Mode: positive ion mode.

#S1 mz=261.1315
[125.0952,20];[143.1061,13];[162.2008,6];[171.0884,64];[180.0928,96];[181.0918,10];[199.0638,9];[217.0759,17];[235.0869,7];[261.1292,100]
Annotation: Ion formula probably C10H22NaO6+. Another ion of the same compound would help confirm this. Much of the strong signal is not assigned to this ion. It comes off at 0.9 min.

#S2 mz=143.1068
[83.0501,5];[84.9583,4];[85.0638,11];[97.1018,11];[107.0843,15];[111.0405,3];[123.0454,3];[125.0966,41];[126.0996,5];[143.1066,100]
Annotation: Likely formula C8H14O2 ([M+H]+, ion C8H15O2+). This scan alone may not settle the call. It comes off at 0.9 min.
Candidates for C8H14O2 [M+H]+, with the chance of each: CCCC1CCCC(=O)O1 (28%); gamma-Octanolactone, CCCCC1CCC(=O)O1 (15%); 6,7-dimethyloxepan-2-one, CC1CCCC(=O)OC1C (8%); other (49%)
Peaks: 85.0638 C5H9O+; 97.1018 C7H13+; 125.0966 C8H13O+; 143.1066 C8H15O2+ (precursor)

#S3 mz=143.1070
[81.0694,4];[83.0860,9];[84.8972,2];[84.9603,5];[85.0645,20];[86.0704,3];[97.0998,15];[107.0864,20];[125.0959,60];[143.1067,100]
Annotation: Likely formula C8H14O2 ([M+H]+, ion C8H15O2+). This scan alone may not settle the call. It comes off at 0.9 min.
Peaks: 81.0694 C6H9+; 83.0860 C6H11+; 85.0645 C5H9O+; 107.0864 C8H11+; 125.0959 C8H13O+; 143.1067 C8H15O2+ (precursor)

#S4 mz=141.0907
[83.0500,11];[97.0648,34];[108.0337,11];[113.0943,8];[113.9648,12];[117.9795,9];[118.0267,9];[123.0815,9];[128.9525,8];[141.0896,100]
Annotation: Composition C8H13O2+; not identified further. It comes off at 0.7 min.

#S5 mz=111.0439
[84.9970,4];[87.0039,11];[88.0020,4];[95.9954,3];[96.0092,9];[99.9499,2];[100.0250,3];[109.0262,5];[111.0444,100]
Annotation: Ion formula probably C6H7O2+. It comes off at 0.7 min.

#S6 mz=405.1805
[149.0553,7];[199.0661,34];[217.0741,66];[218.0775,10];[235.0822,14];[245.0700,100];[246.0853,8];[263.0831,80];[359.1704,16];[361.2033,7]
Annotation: Ion formula probably C24H25N2O4+. This scan alone may not settle the call. It comes off at 0.9 min.
Peaks: 149.0553 C4H9N2O4+; 217.0741 C12H11NO3+•; 245.0700 C16H9N2O+

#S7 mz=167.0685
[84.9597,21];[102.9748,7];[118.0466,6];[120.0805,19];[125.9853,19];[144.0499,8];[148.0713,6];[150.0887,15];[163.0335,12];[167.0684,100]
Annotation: Reads as inorganic or metal-containing ion. This scan alone may not settle the call. It comes off at 0.6 min.

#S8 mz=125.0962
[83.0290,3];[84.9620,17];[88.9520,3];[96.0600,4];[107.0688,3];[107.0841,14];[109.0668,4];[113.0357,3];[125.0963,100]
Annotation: Ion formula probably C8H13O+. It comes off at 1.0 min.

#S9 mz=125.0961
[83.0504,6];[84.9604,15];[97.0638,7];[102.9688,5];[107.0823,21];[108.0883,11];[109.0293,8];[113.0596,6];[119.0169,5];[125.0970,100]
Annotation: Composition C8H13O+; not identified further. This scan alone may not settle the call. It comes off at 0.9 min.

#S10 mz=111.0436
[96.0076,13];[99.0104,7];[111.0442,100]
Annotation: Ion formula probably C6H7O2+. This scan alone may not settle the call. It comes off at 0.6 min.

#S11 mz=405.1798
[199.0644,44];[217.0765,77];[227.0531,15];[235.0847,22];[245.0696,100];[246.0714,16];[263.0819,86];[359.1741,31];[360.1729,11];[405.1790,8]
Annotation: Ion formula probably C24H25N2O4+. This scan alone may not settle the call. It comes off at 0.9 min.
Peaks: 217.0765 C15H9N2+; 235.0847 C12H13NO4+•; 245.0696 C16H9N2O+; 263.0819 C16H11N2O2+; 359.1741 C23H23N2O2+

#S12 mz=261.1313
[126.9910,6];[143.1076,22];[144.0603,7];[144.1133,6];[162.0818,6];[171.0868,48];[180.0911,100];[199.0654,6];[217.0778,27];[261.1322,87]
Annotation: Ion formula probably C10H22NaO6+. Another ion of the same compound would help confirm this. It comes off at 1.0 min.

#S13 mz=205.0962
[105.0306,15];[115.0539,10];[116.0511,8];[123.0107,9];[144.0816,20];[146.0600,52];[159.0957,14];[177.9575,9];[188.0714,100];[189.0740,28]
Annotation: Likely Tryptophan, NC(Cc1c[nH]c2ccccc12)C(=O)O (C11H12N2O2, [M+H]+). This scan alone may not settle the call. It comes off at 0.9 min.
Candidates for C11H12N2O2 [M+H]+, with the chance of each: Tryptophan, NC(Cc1c[nH]c2ccccc12)C(=O)O (71%); other (29%)
Peaks: 115.0539 C9H7+; 146.0600 C9H8NO+; 188.0714 C11H10NO2+

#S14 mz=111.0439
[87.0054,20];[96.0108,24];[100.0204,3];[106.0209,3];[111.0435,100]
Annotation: Ion formula probably C6H7O2+. This scan alone may not settle the call. It comes off at 0.6 min.

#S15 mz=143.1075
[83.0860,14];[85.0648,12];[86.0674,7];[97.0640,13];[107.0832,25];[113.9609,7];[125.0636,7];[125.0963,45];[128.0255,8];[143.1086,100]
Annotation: Losses from the precursor: H2O to 125.0963, C2H4O2 to 83.0860. Low-mass fragments fit 125.0963 C8H13O+, 83.0860 C6H11+. No confident formula. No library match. It comes off at 0.9 min.

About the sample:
Organism: Homo sapiens
Acquired on: maXis
Preparation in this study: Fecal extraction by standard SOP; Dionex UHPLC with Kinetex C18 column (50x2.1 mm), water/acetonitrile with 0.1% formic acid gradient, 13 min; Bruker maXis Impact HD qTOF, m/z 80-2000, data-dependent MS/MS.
Material: feces
Title: Danone fermentation study
Keywords: fecal, fermentation, fermented foods
